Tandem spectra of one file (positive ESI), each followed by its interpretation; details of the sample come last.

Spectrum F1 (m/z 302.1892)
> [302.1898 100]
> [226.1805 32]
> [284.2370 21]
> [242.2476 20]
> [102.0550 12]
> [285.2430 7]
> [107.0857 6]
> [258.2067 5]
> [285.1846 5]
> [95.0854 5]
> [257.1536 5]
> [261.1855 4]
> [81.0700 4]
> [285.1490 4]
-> Low-mass fragments fit 107.0857 C8H11+, 102.0550 C4H8NO2+, 95.0854 C7H11+, 81.0700 C6H9+. RT = 9.0 min

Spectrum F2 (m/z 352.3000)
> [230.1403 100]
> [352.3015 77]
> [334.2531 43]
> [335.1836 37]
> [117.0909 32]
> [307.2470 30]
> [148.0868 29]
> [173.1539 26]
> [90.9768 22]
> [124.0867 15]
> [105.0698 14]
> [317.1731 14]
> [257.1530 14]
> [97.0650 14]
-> Low-mass fragments fit 105.0698 C8H9+. RT = 8.9 min

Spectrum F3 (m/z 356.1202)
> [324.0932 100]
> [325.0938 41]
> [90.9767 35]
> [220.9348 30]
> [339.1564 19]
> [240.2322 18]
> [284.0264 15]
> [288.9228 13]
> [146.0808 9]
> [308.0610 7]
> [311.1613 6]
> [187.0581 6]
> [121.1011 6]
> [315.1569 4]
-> Precursor loses CH4O to 324.0932. Low-mass fragments fit 146.0808 C6H12NO3+, 121.1011 C9H13+. RT = 8.8 min

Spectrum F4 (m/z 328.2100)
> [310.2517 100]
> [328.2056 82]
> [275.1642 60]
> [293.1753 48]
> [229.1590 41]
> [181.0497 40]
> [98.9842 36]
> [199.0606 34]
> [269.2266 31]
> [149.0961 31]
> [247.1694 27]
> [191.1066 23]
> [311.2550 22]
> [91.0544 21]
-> Ion C17H30NO5+, likely [M+NH4]+ of C17H26O5; structure open. This scan alone may not settle the call. RT = 9.1 min.
Assigned peaks: 293.1753 C17H25O4+ loss of H2O + NH3; 275.1642 C17H23O3+ loss of 2 H2O + NH3; 247.1694 C16H23O2+ loss of CH7NO3; 229.1590 C16H21O+ loss of CH9NO4; 199.0606 C9H11O5+; 149.0961 C10H13O+; 91.0544 C7H7+

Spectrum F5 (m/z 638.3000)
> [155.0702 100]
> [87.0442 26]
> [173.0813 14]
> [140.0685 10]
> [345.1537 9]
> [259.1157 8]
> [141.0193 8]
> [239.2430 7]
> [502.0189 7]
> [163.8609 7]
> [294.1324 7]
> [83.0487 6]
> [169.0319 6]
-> Likely CC(O)CC(=O)OC(C)CC(=O)OC(C)CC(=O)OC(C)CC(=O)OC(C)CC(=O)OC(C)CC(=O)OC(C)CC(=O)O (C28H44O15, [M+NH4]+). RT = 8.8 min.
Assigned peaks: 345.1537 C16H25O8+; 294.1324 C15H20NO5+; 173.0813 C8H13O4+; 155.0702 C8H11O3+; 141.0193 C6H5O4+; 87.0442 C4H7O2+; 83.0487 C5H7O+
Ranked candidates for C28H44O15 [M+NH4]+: CC(O)CC(=O)OC(C)CC(=O)OC(C)CC(=O)OC(C)CC(=O)OC(C)CC(=O)OC(C)CC(=O)OC(C)CC(=O)O 0.71; something else 0.29

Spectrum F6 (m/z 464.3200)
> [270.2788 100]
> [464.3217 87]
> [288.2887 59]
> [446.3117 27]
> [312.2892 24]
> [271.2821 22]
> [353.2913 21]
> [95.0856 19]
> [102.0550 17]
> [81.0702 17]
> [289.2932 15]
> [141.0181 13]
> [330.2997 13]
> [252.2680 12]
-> Ion C23H46NO8+, likely [M+H]+ of C23H45NO8; structure open. RT = 9.1 min.
Assigned peaks: 464.3217 precursor; 446.3117 C23H44NO7+ loss of H2O; 330.2997 C19H40NO3+; 312.2892 C19H38NO2+; 288.2887 C17H38NO2+; 270.2788 C17H36NO+; 252.2680 C17H34N+; 141.0181 C6H5O4+; 102.0550 C4H8NO2+; 95.0856 C7H11+; 81.0702 C6H9+

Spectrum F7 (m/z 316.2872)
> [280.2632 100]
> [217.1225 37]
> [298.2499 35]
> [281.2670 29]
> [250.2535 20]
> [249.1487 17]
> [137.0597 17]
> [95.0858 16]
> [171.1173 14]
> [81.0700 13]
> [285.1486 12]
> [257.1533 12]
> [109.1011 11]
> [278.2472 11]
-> Low-mass fragments fit 109.1011 C8H13+, 95.0858 C7H11+, 81.0700 C6H9+. RT = 8.9 min

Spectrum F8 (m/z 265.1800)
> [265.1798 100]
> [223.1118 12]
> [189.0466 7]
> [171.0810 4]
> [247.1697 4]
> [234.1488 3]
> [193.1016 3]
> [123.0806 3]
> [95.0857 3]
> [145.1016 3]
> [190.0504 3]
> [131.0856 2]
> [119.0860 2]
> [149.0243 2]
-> Ion formula C16H25O3+; adduct and structure open. This scan alone may not settle the call. RT = 8.9 min

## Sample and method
Source given for the study: environmental samples
Acquired on: Q Exactive
Preparation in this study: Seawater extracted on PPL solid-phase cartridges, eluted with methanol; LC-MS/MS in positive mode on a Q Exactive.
Material: seawater dissolved organic matter
Method: positive mode
Extract: PPL solid-phase extraction
Dataset: Marine DOM Hawaii K-Bay Survey
Accession: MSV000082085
